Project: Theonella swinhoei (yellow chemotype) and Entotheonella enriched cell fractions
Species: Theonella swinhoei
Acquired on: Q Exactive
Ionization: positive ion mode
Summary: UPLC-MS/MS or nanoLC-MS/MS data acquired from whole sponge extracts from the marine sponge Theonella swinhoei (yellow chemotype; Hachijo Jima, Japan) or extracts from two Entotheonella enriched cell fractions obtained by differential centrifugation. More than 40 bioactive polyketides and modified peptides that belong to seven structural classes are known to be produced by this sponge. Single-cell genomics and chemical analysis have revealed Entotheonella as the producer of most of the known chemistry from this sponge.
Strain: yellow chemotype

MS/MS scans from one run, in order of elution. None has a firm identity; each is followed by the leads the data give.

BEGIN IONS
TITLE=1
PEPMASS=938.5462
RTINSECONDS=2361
69.0706 264 C5H9+
81.0705 376 C6H9+
83.0861 266 C6H11+
87.0446 999 C4H7O2+
89.0603 797 C4H9O2+
91.0583 240
95.0861 236 C7H11+
97.0653 295 C6H9O+
97.1017 192 C7H13+
99.0809 413 C6H11O+
105.0339 182 C7H5O+
113.0600 607 C6H9O2+
115.0756 569 C6H11O2+
117.0913 740 C6H13O2+
133.0860 251
149.0233 191
195.0838 739
358.1956 554
389.1598 321 C21H25O7+
390.1666 292
430.2169 398 C31H28NO+
462.1888 260
END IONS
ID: Tentative composition C49H80NO16+.

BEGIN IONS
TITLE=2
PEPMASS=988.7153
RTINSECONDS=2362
71.0863 55 C5H11+
73.0291 51 C3H5O2+
81.0705 74 C6H9+
87.0447 147 C4H7O2+
89.0603 274 C4H9O2+
91.0584 62
95.0860 90 C7H11+
101.0602 138 C5H9O2+
105.0339 72 C7H5O+
113.0600 231 C6H9O2+
115.0755 51 C6H11O2+
117.0913 79 C6H13O2+
133.0860 91
171.1380 268 C10H19O2+
195.0837 49
199.1692 966 C12H23O2+
200.1726 125
227.2004 999 C14H27O2+
228.2039 144
255.2317 266 C16H31O2+
411.1417 101
511.2182 69
END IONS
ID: Likely formula C50H98O17 ([M+NH4]+, ion C50H102NO17+).
Possible structures for C50H98O17 [M+NH4]+ (probability): 0.16 CCCCCCCCCCCC(=O)OCCOCCOCCOCCOCCOCCOCCOCCOCCOCCOCCOCCOCCOCCOC(=O)CCCCCCCCC (in silico); 0.84 not listed

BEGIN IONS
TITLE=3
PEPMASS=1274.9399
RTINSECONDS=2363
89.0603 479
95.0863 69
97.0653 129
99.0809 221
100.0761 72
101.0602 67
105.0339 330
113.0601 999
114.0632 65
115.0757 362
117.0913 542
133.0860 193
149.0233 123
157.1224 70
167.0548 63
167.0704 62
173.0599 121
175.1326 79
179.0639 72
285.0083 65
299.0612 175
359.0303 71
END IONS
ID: Fragments with one fitting formula: 95.0863 C7H11+, 89.0603 C4H9O2+.

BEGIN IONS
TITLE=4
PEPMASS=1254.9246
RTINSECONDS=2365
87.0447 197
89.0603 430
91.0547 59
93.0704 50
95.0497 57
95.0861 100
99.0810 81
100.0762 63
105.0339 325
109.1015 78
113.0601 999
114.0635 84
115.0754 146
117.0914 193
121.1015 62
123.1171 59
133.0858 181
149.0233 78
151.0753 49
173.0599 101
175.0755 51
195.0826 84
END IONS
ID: Fragments with one fitting formula: 89.0603 C4H9O2+, 87.0447 C4H7O2+.

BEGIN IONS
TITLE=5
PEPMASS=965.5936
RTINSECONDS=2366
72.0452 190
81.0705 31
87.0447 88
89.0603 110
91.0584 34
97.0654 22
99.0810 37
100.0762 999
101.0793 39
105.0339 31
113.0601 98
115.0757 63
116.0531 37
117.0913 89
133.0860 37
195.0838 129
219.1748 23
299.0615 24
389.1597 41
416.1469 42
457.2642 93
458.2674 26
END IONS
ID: Fragments with one fitting formula: 89.0603 C4H9O2+, 87.0447 C4H7O2+, 72.0452 C3H6NO+.

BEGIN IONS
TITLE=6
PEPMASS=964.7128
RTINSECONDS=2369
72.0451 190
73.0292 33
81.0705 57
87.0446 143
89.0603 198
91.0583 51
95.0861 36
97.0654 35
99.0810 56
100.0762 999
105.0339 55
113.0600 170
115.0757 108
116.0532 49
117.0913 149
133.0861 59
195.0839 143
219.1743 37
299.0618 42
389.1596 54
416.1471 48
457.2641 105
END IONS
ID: Fragments with one fitting formula: 89.0603 C4H9O2+, 87.0446 C4H7O2+, 81.0705 C6H9+, 72.0451 C3H6NO+.

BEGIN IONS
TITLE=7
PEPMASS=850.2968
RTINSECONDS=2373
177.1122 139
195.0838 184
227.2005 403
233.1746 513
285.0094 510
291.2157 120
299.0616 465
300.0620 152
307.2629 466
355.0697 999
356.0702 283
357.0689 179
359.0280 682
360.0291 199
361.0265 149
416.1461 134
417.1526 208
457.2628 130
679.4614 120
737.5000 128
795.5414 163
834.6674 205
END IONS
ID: Reads as siloxane background ion.

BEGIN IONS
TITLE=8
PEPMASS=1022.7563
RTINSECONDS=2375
73.0291 156 C3H5O2+
81.0705 186 C6H9+
87.0447 464 C4H7O2+
89.0603 780 C4H9O2+
91.0587 155
95.0861 177 C7H11+
97.0654 135 C6H9O+
99.0809 191 C6H11O+
100.0762 199
101.0601 121 C5H9O2+
105.0340 348 C7H5O+
109.1014 102 C8H13+
113.0601 999 C6H9O2+
115.0757 329 C6H11O2+
117.0913 438 C6H13O2+
121.1012 109 C9H13+
133.0860 299
149.0236 99
173.0598 105
195.0840 101
299.0618 107
484.1715 105
END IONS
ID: Tentative composition C51H108NO18+. The call may need more than this one scan.

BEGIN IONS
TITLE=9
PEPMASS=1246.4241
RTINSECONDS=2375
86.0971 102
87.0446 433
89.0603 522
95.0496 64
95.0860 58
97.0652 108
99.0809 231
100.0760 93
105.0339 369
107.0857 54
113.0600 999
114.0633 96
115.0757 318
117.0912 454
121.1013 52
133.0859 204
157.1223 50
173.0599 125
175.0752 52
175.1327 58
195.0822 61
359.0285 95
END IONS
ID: Fragments with one fitting formula: 89.0603 C4H9O2+, 87.0446 C4H7O2+, 86.0971 C5H12N+.

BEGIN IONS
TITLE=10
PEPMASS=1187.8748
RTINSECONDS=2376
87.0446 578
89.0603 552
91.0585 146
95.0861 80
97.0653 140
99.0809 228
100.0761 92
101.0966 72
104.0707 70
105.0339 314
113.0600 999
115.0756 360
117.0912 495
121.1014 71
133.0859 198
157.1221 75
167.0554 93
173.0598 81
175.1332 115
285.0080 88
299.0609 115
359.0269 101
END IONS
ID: Fragments with one fitting formula: 104.0707 C4H10NO2+, 89.0603 C4H9O2+, 87.0446 C4H7O2+.

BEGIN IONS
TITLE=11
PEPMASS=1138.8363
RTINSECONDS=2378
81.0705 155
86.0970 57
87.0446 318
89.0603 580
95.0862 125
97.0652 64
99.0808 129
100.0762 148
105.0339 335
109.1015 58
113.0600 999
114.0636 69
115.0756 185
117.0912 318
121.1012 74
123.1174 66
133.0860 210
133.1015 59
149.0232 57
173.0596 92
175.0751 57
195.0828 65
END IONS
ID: Fragments with one fitting formula: 95.0862 C7H11+, 89.0603 C4H9O2+, 87.0446 C4H7O2+, 86.0970 C5H12N+, 81.0705 C6H9+.

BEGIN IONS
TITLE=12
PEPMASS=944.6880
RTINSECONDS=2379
69.0706 36
71.0862 48 C5H11+
73.0291 42 C3H5O2+
81.0705 66 C6H9+
87.0446 212 C4H7O2+
89.0602 157 C4H9O2+
91.0583 39
95.0860 62 C7H11+
97.0653 58 C6H9O+
99.0809 76 C6H11O+
113.0600 112 C6H9O2+
115.0756 154 C6H11O2+
117.0912 174 C6H13O2+
133.0860 60
171.1378 303 C10H19O2+
175.1330 40
199.1692 999 C12H23O2+
200.1725 128
227.2003 986 C14H27O2+
228.2037 147
255.2316 272 C16H31O2+
256.2347 51
END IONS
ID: Likely formula C48H94O16 ([M+NH4]+, ion C48H98NO16+).
Possible structures for C48H94O16 [M+NH4]+ (probability): 0.11 CCCCCCCCCCCCCC(=O)OCCOCCOCCOCCOCCOCCOCCOCCOCCOCCOCCOCCOCCOC(=O)CCCCCCC (in silico); 0.10 CCCCCCCCCCCC(=O)OCCOCCOCCOCCOCCOCCOCCOCCOCCOCCOCCOCCOCCOC(=O)CCCCCCCCC (in silico); 0.79 not listed

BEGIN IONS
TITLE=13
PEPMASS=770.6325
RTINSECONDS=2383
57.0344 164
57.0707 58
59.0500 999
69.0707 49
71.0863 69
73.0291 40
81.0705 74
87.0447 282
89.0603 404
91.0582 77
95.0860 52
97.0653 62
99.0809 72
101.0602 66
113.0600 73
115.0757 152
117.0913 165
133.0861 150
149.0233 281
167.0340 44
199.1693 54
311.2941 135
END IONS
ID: Fragments with one fitting formula: 89.0603 C4H9O2+, 87.0447 C4H7O2+, 81.0705 C6H9+, 71.0863 C5H11+, 59.0500 C3H7O+, 57.0707 C4H9+, 57.0344 C3H5O+.

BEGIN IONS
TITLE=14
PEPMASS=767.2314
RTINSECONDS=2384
171.1380 98 C10H19O2+
175.1329 380 C9H19O3+
177.1121 69 C8H17O4+
197.1536 499
198.1569 71
227.2004 961 C14H27O2+
228.2037 174
233.1744 173 C12H25O4+
264.0653 74
285.0096 133
299.0615 161
307.2631 244
309.2785 62
311.2941 999
337.3095 83
353.3032 54
355.0694 185 C15H15O10+
356.0698 72
359.0280 317 C13H11O12+
360.0289 93
362.1389 56
765.5486 73
END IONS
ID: Tentative composition C40H40NaO14+.

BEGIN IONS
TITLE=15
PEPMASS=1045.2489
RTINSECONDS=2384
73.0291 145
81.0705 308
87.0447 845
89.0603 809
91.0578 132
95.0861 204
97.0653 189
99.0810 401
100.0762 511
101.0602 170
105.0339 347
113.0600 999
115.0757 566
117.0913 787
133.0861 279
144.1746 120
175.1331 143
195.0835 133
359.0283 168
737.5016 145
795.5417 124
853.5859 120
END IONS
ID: Fragments with one fitting formula: 144.1746 C9H22N+, 89.0603 C4H9O2+, 87.0447 C4H7O2+, 81.0705 C6H9+, 73.0291 C3H5O2+.

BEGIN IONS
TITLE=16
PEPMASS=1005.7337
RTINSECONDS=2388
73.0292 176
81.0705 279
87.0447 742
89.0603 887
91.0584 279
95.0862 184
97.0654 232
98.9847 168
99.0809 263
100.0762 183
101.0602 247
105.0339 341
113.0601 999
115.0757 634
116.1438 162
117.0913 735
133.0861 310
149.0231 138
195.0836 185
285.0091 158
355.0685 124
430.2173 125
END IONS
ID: Fragments with one fitting formula: 116.1438 C7H18N+, 89.0603 C4H9O2+, 87.0447 C4H7O2+, 81.0705 C6H9+, 73.0292 C3H5O2+.

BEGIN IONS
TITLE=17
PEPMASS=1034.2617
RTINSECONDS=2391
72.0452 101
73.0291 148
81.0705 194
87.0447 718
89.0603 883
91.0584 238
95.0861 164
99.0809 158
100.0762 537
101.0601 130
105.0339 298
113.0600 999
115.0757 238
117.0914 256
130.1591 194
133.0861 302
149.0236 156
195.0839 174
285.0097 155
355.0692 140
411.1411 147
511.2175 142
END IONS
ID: Fragments with one fitting formula: 130.1591 C8H20N+, 89.0603 C4H9O2+, 87.0447 C4H7O2+, 81.0705 C6H9+, 73.0291 C3H5O2+, 72.0452 C3H6NO+.

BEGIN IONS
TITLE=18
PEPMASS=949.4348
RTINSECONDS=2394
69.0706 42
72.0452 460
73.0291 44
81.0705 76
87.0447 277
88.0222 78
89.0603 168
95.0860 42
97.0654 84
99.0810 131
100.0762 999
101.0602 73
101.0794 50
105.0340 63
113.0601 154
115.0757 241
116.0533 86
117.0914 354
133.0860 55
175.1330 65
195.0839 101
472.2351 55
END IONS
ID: Fragments with one fitting formula: 89.0603 C4H9O2+, 87.0447 C4H7O2+, 81.0705 C6H9+, 72.0452 C3H6NO+.

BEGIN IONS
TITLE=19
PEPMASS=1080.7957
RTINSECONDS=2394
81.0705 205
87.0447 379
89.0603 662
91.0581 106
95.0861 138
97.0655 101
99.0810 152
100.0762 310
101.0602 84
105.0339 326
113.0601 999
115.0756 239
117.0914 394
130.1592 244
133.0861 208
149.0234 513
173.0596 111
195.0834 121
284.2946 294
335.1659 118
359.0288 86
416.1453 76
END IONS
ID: Fragments with one fitting formula: 130.1592 C8H20N+, 89.0603 C4H9O2+, 87.0447 C4H7O2+, 81.0705 C6H9+.

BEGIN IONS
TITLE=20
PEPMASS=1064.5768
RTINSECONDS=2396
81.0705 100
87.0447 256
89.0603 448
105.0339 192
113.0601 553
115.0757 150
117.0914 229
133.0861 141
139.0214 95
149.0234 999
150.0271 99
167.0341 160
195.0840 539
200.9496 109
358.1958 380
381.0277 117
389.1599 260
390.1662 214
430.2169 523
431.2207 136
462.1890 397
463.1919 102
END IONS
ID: Fragments with one fitting formula: 89.0603 C4H9O2+, 87.0447 C4H7O2+, 81.0705 C6H9+.

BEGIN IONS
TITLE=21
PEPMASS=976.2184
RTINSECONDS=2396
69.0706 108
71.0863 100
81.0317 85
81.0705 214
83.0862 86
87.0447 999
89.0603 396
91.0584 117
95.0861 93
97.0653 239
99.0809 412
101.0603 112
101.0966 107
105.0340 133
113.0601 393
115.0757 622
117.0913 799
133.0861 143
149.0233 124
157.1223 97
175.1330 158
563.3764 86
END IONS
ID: Fragments with one fitting formula: 89.0603 C4H9O2+, 87.0447 C4H7O2+, 83.0862 C6H11+, 81.0705 C6H9+, 71.0863 C5H11+, 69.0706 C5H9+.

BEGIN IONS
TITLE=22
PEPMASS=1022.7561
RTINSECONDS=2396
71.0863 111 C5H11+
73.0293 165 C3H5O2+
79.0549 106 C6H7+
81.0706 217 C6H9+
87.0447 568 C4H7O2+
89.0604 859 C4H9O2+
91.0587 124
95.0860 165 C7H11+
97.0654 126 C6H9O+
99.0808 199 C6H11O+
100.0763 194
101.0602 143 C5H9O2+
105.0340 324 C7H5O+
109.1018 122 C8H13+
113.0601 999 C6H9O2+
115.0756 321 C6H11O2+
117.0914 481 C6H13O2+
133.0862 295
149.0234 212
195.0835 151
411.1426 106
484.1708 148
END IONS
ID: Tentative composition C51H108NO18+. The call may need more than this one scan.
